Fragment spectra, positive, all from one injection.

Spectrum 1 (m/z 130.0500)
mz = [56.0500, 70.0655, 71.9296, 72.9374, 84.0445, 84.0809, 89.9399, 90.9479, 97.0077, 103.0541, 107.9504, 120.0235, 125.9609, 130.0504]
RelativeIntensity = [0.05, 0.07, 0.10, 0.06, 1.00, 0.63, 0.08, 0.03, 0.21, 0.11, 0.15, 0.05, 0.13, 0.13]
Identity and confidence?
Ion C5H8NO3+, likely [M+H]+ of C5H7NO3; structure open. Retention 34 s.

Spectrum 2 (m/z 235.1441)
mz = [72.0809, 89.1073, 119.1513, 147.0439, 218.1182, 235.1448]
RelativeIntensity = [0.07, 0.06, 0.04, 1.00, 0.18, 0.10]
ann = ["C4H10N+", "C4H13N2+", "", "C9H7O2+ coumaroyl acylium", "C13H16NO2+ loss of NH3", "C13H19N2O2+ precursor"]
Identity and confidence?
[M+H]+ of C13H18N2O2, probably Coumaroyl putrescin, NCCCCNC(=O)C=Cc1ccc(O)cc1. Likely class: Cinnamic acids and derivatives. Confidence 0.90. Retention 69 s.
Ranked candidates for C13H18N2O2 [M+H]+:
Coumaroyl putrescin, NCCCCNC(=O)C=Cc1ccc(O)cc1 (0.90)
other (0.10)

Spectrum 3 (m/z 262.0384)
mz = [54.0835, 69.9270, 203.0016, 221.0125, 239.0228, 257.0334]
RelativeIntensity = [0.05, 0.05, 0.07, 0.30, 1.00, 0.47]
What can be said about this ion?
Likely metal adduct ion. Confidence 0.54. Retention 97 s.

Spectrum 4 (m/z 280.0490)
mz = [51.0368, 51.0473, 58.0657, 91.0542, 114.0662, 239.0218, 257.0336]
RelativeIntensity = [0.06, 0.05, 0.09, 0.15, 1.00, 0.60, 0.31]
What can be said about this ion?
Low-mass fragments fit 114.0662 C4H8N3O+, 91.0542 C7H7+, 58.0657 C3H8N+. No confident formula. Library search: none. Retention 98 s.

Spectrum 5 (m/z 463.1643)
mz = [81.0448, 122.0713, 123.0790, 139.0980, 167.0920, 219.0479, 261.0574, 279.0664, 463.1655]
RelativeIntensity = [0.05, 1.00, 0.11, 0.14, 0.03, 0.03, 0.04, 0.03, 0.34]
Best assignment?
Low-mass fragments fit 139.0980 C6H11N4+, 122.0713 C6H8N3+. Tentative formulas, best first: C21H27N4O6S+ (91% of fragment height). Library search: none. Retention 119 s.

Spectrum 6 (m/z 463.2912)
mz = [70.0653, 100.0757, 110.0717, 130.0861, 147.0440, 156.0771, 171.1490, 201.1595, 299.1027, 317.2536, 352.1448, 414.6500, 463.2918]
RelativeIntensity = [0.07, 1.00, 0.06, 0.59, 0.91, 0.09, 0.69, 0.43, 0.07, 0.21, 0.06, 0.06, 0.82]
ann = ["C4H8N+", "C5H10NO+", "C5H8N3+", "C6H12NO2+", "C9H7O2+", "C6H10N3O2+", "C9H19N2O+", "C10H21N2O2+", "", "C15H33N4O3+", "", "", "C24H39N4O5+ precursor"]
What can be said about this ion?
Ion C24H39N4O5+, likely [M+H]+ of C24H38N4O5; structure open. Confidence 0.74. Retention 139 s.
Ranked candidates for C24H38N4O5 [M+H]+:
CNCC1Oc2ccc(NC(=O)CCN3CCOCC3)cc2CC(=O)N(C(C)CO)CC1C (0.39)
CNCC1Oc2ccc(NC(=O)CCN3CCOCC3)c(O)c2CC(=O)N(C(C)C)CC1C (in silico) (0.03)
other (0.58)

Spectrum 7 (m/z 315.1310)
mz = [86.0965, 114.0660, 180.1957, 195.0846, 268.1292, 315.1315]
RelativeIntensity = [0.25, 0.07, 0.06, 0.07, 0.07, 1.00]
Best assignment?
Low-mass fragments fit 114.0660 C4H8N3O+, 86.0965 C5H12N+. Often a marker: 86.0965 (leucine or isoleucine immonium); isomers are possible. No confident formula. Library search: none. Retention 144 s.

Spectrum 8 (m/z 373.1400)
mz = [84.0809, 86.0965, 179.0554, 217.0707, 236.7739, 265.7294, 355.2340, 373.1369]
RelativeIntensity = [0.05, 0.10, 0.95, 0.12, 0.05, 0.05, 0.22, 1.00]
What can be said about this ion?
Low-mass fragments fit 86.0965 C5H12N+, 84.0809 C5H10N+. Tentative formulas, best first: C19H21N2O6+ (67% of fragment height); C20H25N2OS2+ (67% of fragment height). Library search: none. Retention 153 s.

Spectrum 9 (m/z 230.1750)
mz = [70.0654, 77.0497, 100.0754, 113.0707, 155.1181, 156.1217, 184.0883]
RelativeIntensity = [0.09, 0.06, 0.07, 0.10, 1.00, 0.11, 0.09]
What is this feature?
Ion formula probably C12H24NO3+. Retention 156 s.

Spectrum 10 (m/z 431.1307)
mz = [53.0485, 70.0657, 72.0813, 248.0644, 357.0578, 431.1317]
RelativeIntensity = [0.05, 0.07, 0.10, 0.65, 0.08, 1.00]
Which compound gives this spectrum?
Low-mass fragments fit 72.0813 C4H10N+, 70.0657 C4H8N+. Tentative formulas, best first: C17H23N2O11+ (88% of fragment height). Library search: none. Retention 183 s.

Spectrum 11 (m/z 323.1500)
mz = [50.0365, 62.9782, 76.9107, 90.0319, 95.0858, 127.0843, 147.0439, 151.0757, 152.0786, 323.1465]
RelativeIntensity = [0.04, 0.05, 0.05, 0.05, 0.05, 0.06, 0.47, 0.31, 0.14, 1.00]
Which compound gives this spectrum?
Low-mass fragments fit 151.0757 C9H11O2+, 95.0858 C7H11+. No confident formula. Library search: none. Retention 220 s.

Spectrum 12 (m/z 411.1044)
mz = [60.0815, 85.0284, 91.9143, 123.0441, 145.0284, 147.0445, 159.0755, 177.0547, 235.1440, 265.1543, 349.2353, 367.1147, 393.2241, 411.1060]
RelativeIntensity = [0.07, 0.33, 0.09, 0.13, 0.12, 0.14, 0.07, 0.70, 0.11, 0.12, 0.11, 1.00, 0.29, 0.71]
ann = ["", "C4H5O2+", "", "C7H7O2+", "C9H5O2+", "C9H7O2+", "", "C10H9O3+", "", "", "", "C19H20NaO6+ loss of CO2", "", "C20H20NaO8+ precursor"]
What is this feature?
Ion formula probably C20H20NaO8+. Confidence 0.75. Retention 225 s.

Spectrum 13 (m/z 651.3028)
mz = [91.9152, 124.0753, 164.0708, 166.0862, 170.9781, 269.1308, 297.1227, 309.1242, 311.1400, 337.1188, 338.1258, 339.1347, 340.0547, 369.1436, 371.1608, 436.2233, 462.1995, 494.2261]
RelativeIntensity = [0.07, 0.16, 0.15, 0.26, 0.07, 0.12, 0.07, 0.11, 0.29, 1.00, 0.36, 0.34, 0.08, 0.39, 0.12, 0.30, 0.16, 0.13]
ann = ["", "C7H10NO+", "C9H10NO2+", "C9H12NO2+", "C2H3O9+", "", "C17H17N2O3+", "C18H17N2O3+", "C18H19N2O3+", "C19H17N2O4+", "C19H18N2O4+•", "C19H19N2O4+", "", "C20H21N2O5+", "C20H23N2O5+", "C25H30N3O4+", "C23H30N2O8+•", "C24H34N2O9+•"]
Identity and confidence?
Ion formula probably C34H43N4O9+. Confidence 0.54. Retention 227 s.

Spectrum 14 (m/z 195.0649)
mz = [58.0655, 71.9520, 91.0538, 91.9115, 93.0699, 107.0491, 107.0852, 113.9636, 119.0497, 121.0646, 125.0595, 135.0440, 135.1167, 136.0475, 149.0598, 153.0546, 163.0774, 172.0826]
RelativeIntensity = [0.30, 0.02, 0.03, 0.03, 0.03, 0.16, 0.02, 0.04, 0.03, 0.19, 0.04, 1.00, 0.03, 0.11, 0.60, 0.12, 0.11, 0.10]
ann = ["", "", "", "", "", "C7H7O+ loss of C3H4O3", "", "", "", "C8H9O+ loss of C2H2O3", "", "C8H7O2+ loss of C2H4O2", "", "", "C9H9O2+ loss of CH2O2", "C8H9O3+ loss of C2H2O", "", ""]
Best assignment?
The ion is C10H11O4+. This scan alone may not settle the call. Confidence 0.98. Retention 229 s.

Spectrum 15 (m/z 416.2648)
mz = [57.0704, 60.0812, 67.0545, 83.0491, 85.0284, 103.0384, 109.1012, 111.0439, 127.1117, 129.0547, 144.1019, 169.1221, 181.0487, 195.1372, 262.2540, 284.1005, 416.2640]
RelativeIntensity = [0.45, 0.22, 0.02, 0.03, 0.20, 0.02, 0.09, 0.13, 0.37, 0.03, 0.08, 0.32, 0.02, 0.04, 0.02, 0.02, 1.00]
ann = ["C4H9+", "C3H10N+", "C5H7+", "C5H7O+", "C4H5O2+", "C4H7O3+", "C8H13+", "C6H7O2+", "C8H15O+", "C6H9O3+", "C7H14NO2+", "C10H17O2+", "C9H9O4+", "C12H19O2+", "C18H32N+", "", "C21H38NO7+ precursor"]
Best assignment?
Ion formula probably C21H38NO7+. Confidence 0.50. Retention 234 s.

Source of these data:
Species: Mus musculus
Instrument: Q Exactive
Preparation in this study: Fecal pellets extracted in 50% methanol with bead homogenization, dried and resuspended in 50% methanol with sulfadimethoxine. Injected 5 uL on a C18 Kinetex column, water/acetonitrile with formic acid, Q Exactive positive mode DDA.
Study design: Male C57BL/6N mice were immunized with heat-killed Mycobacterium vaccae or vehicle, then kept under normal light:dark cycles or chronic disruption of rhythms, with some exposed to social defeat. Fecal metabolomes were profiled by LC-MS/MS on days -1, 48 and 62 to test effects of immunization and rhythm disruption.
Sample: social defeat: SHC; setting: normal light:dark cycle; method: C18 reverse phase, positive mode, Q Exactive; strain: C57BL/6N; time: day -1; treatment: heat-killed Mycobacterium vaccae immunization (vs vehicle); latitude and longitude as deposited: 40.10 N, 107.25 W; material: feces
Project: ONR Primary - Stool
